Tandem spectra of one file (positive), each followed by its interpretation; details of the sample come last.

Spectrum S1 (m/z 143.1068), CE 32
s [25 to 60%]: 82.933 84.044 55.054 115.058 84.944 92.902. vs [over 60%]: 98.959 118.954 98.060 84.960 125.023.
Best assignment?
Tentative composition C8H15O2+. This spectrum alone may not be enough to confirm it. The spectrum may be mixed. Eluted at 468 s.

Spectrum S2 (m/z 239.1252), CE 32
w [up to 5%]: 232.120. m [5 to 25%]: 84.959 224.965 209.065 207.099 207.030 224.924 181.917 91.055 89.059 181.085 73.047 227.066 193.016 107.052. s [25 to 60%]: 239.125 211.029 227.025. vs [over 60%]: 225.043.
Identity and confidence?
Likely siloxane background ion. Estimated probability 0.95. The spectrum may be mixed. Eluted at 469 s.

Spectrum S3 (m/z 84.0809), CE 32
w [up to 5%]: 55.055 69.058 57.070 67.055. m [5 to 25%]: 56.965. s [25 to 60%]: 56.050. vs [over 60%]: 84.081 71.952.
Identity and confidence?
The ion is C5H10N+. The spectrum may be mixed. Eluted at 469 s.

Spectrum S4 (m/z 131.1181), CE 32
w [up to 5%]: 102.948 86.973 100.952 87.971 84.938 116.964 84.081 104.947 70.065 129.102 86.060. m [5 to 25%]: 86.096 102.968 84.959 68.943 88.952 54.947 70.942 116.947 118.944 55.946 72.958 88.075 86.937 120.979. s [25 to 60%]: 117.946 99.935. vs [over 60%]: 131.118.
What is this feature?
Likely inorganic or metal-containing ion. Estimated probability 0.80. The spectrum may be mixed. Eluted at 468 s.

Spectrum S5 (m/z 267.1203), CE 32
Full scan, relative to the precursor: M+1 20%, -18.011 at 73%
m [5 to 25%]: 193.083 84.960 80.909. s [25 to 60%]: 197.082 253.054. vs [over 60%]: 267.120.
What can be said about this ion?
Tentative composition C12H20NaO5+. This ion alone may not settle the call. Eluted at 469 s.

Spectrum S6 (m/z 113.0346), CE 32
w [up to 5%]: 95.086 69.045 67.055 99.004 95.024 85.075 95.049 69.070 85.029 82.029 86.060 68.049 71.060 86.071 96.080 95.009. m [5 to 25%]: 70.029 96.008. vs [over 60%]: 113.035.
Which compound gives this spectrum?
[M+H]+ of C4H4N2O2; best candidate, uncertain: Uracil, O=c1cc[nH]c(=O)[nH]1. Estimated probability 0.65. The spectrum may be mixed. Eluted at 471 s.
Fragment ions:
113.035: C4H5N2O2+ (precursor)
96.008: C4H2NO2+ loss of NH3
95.024: C4H3N2O+ loss of H2O
70.029: C3H4NO+ loss of HNCO
69.045: C3H5N2+ loss of CO2
Structure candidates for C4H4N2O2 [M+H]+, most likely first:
Uracil, O=c1cc[nH]c(=O)[nH]1 65%
none of these 35%

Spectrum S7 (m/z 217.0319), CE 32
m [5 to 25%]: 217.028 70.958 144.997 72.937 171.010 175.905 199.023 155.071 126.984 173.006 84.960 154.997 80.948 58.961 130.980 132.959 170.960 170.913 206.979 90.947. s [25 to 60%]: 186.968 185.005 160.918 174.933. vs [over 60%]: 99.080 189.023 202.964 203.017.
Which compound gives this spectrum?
Tentative composition C6H10NaO7+. This spectrum alone may not be enough to confirm it. The spectrum may be mixed. Eluted at 469 s.

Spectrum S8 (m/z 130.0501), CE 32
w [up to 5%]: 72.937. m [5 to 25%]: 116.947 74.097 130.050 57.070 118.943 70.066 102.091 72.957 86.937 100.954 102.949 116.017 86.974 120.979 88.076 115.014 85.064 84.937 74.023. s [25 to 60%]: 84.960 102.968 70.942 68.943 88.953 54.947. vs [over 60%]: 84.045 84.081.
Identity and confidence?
[M+H-H2O]+ of C5H9NO4; best candidate, uncertain: glutamic acid, NC(CCC(=O)O)C(=O)O. The spectrum may be mixed. Eluted at 468 s.

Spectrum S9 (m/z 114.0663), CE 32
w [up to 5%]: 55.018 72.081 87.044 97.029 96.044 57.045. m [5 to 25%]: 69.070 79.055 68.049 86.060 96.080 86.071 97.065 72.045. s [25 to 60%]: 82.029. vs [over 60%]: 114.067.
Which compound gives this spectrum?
The ion is C4H8N3O+. The spectrum may be mixed. Eluted at 470 s.

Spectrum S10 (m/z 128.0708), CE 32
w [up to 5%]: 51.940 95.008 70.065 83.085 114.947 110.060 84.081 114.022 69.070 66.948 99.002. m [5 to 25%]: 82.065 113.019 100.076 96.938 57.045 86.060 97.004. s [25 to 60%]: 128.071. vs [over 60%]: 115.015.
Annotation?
The ion is C6H10NO2+. A better scan would help confirm this. Some main peaks are unassigned, so the spectrum may be mixed. The spectrum may be mixed. Eluted at 468 s.

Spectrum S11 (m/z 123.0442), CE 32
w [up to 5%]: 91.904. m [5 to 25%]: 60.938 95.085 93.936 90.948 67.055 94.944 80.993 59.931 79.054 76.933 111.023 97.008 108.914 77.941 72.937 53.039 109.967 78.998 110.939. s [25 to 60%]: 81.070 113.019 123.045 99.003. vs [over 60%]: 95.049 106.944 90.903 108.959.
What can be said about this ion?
Tentative composition C7H7O2+. This spectrum alone may not be enough to confirm it. The spectrum may be mixed. Eluted at 470 s.

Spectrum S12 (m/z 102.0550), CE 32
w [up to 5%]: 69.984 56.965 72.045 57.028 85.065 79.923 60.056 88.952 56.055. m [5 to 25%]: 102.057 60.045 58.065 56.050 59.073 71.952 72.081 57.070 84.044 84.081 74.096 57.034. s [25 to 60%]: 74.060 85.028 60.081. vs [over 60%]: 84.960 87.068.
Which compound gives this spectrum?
C4H8NO2+; most likely C4H7NO2 as [M+H]+. No structure assigned. The spectrum may be mixed. Eluted at 470 s.

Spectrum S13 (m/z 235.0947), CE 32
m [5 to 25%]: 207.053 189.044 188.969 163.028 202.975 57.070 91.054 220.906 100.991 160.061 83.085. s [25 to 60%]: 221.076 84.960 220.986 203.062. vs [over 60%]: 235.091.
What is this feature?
By mass alone: 91.054 C7H7+, 83.085 C6H11+, 57.070 C4H9+. The spectrum may be mixed. Eluted at 470 s.

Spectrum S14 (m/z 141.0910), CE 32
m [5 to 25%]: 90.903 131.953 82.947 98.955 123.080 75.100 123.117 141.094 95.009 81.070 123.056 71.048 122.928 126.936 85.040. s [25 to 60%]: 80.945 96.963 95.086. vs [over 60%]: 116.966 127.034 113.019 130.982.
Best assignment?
Tentative composition C8H13O2+. This spectrum alone may not be enough to confirm it. Some main peaks are unassigned, so the spectrum may be mixed. The spectrum may be mixed. Eluted at 469 s.

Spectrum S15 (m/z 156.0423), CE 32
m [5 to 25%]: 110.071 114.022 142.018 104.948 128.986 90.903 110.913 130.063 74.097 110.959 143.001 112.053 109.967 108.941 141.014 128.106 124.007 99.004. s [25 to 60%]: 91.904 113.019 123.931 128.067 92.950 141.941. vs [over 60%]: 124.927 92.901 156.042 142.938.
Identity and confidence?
No confident match or formula. The spectrum may be mixed. Eluted at 468 s.

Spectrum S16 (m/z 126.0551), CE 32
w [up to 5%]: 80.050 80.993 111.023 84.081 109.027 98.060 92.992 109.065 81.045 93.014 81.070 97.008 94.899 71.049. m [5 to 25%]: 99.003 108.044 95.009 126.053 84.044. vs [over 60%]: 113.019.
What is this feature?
Tentative composition C6H8NO2+. Some main peaks are unassigned, so the spectrum may be mixed. The spectrum may be mixed. Eluted at 470 s.

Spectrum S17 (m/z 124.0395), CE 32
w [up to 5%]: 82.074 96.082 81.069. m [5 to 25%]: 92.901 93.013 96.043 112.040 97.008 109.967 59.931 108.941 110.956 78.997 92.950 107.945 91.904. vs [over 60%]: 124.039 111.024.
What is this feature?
Tentative composition C6H6NO2+. This spectrum alone may not be enough to confirm it. The spectrum may be mixed. Eluted at 468 s.

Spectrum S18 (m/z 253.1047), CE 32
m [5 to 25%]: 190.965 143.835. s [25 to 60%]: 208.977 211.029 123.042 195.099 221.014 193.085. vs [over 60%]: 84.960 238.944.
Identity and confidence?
Likely inorganic or metal-containing ion. Estimated probability 0.80. The spectrum may be mixed. Eluted at 469 s.

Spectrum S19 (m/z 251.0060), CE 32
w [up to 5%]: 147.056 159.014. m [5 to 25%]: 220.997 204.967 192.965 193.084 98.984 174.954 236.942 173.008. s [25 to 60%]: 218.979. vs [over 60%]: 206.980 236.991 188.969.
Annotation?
Likely inorganic or metal-containing ion. Estimated probability 0.80. The spectrum may be mixed. Eluted at 469 s.

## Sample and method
Species: Homo sapiens
MS platform: Thermo Q Exactive HF-X Orbitrap
Preparation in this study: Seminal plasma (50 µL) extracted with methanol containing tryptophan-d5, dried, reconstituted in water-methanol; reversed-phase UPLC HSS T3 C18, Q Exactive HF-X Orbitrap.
Run type: standard
Material: NIST SRM 1950 blood plasma
Run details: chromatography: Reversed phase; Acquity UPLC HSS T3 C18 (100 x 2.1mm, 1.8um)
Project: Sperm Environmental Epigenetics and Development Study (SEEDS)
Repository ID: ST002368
